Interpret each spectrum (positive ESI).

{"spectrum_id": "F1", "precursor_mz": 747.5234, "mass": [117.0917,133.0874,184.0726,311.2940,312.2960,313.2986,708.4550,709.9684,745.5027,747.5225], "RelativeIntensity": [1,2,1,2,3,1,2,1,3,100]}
Best ion formula, uncertain: C38H76NaO12+. This scan alone may not settle the call. RT = 10.9 min

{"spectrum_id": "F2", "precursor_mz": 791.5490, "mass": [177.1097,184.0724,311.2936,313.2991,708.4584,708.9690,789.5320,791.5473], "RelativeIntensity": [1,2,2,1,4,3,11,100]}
Best ion formula, uncertain: C40H80NaO13+. This ion alone may not settle the call. RT = 10.8 min

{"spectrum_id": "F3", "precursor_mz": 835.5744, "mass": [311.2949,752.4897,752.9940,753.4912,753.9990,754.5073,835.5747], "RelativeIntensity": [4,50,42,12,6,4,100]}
Ion C42H84NaO14+, likely [M+Na]+ of C42H84O14; structure open. RT = 10.8 min

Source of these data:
Species named by the depositors: Homo sapiens
MS platform: maXis
Sample: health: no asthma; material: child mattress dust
Project: Mattress Dust
